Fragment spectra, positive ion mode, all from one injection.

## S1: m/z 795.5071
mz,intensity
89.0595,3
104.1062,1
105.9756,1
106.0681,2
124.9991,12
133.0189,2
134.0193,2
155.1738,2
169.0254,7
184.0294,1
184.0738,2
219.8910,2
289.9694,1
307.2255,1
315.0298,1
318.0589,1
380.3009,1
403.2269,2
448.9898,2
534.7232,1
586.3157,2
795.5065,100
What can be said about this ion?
Small ions: 104.1062 C5H14NO+, 89.0595 C4H9O2+. Possible markers: 89.0595 (polyethylene glycol unit). No confident formula. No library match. Retention 583 s.

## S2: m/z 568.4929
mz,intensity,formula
81.0693,3,
83.0849,4,C6H11+
90.0543,100,C3H8NO2+
91.0575,3,
95.0848,3,
97.1005,5,C7H13+
109.1005,3,
111.1162,3,
121.1004,6,C9H13+
123.1163,2,
135.1161,6,C10H15+
137.1317,2,
149.1317,3,
219.2098,8,C16H27+
237.2202,18,C16H29O+
238.2234,3,
266.2465,9,C17H32NO+
294.2413,5,C18H32NO2+
326.2674,48,C19H36NO3+
327.2708,10,
344.2779,7,C19H38NO4+
Best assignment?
Ion C34H66NO5+, likely [M+H]+ of C34H65NO5; structure open. Class: Carboxylic acids and derivatives. Retention 832 s.
Ranked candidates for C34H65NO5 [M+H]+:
- COC(=O)CNC(=O)CC(CCCCCCCCCCC(C)C)OC(=O)CCCCCCCCCCCC(C)C (in silico) 8%
- CCCCCCCCCCCCCC(CC(=O)NCC(=O)OC)OC(=O)CCCCCCCCCCCC(C)C (in silico) 7%
- other 85%

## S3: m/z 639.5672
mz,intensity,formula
70.0647,24,C4H8N+
89.0594,5,
97.1006,3,
115.0861,100,C5H11N2O+
129.1016,6,C6H13N2O+
130.0857,33,C6H12NO2+
147.1121,11,C6H15N2O2+
173.0914,14,C7H13N2O3+
233.2261,4,
275.0880,10,
283.2621,9,C18H35O2+
347.3040,16,C22H39N2O+
351.2993,6,C21H39N2O2+
365.3146,39,C22H41N2O2+
366.2972,6,
371.3253,21,C21H43N2O3+
379.3309,34,C23H43N2O2+
380.3143,58,C23H42NO3+
383.3256,16,C22H43N2O3+
397.3412,57,C23H45N2O3+
398.3265,5,
415.3522,20,C23H47N2O4+
What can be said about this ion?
[M+H]+ of C38H74N2O5; a weak lead is 5-amino-2-(7-icosanoyloxytridecanoylamino)pentanoic acid, CCCCCCCCCCCCCCCCCCCC(=O)OC(CCCCCC)CCCCCC(=O)NC(CCCN)C(=O)O or something close to it. Class: Carboxylic acids and derivatives. Retention 801 s.

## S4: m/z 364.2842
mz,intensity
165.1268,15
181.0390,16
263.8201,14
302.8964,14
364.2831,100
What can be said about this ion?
Ion formula probably C22H38NO3+. Retention 378 s.

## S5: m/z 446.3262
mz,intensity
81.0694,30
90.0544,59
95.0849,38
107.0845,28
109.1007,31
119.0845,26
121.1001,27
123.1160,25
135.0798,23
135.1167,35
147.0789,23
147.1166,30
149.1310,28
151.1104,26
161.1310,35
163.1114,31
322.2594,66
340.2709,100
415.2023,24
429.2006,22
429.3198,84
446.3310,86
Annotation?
Small ions: 163.1114 C11H15O+, 147.1166 C11H15+, 135.1167 C10H15+, 135.0798 C9H11O+, 123.1160 C9H15+, 121.1001 C9H13+, 119.0845 C9H11+, 109.1007 C8H13+, 107.0845 C8H11+, 95.0849 C7H11+, 90.0544 C3H8NO2+, 81.0694 C6H9+. No confident formula. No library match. Retention 511 s.

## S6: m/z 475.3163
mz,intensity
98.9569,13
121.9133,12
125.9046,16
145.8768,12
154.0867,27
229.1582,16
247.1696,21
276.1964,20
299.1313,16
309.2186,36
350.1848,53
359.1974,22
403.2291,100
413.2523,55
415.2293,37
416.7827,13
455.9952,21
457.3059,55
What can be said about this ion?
Composition C27H43N2O5+; not identified further. This scan alone may not settle the call. Retention 407 s.

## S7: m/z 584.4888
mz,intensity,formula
81.0695,5,C6H9+
89.0591,16,
90.0544,100,C3H8NO2+
95.0848,6,C7H11+
109.1004,5,C8H13+
121.1003,4,C9H13+
123.1161,5,C9H15+
133.0857,17,
135.1158,6,C10H15+
219.2090,7,C16H27+
237.2204,12,C16H29O+
255.2297,4,C16H31O2+
256.2332,4,
266.2456,9,
280.2985,20,C19H38N+
298.3093,13,C19H40NO+
308.2570,6,C19H34NO2+
312.2523,7,C18H34NO3+
326.2679,37,C19H36NO3+
342.2004,34,
370.2296,6,
493.7741,4,
Annotation?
Ion formula probably C34H66NO6+. This spectrum alone may not be enough to confirm it. Retention 749 s.

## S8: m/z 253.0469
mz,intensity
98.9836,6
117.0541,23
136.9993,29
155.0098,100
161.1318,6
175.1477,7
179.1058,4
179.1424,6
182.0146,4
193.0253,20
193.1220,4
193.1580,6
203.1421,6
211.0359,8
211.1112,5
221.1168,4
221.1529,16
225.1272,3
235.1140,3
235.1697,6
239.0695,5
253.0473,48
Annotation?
Precursor loses C2H4O2 to 193.0253. Small ions: 117.0541 C5H9O3+. Tentative formulas, best first: C8H14O7P+ 0.35. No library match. Retention 517 s.

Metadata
Source given for the study: environmental samples
Acquired on: LTQ Orbitrap Elite
Run details: setting: surf zone; method: LC-MS/MS positive mode, LTQ Orbitrap Elite; material: seawater or river water; site: Border Field; extract: PPL solid-phase extraction; latitude and longitude as deposited: 32.54 N, 117.13 W
Project: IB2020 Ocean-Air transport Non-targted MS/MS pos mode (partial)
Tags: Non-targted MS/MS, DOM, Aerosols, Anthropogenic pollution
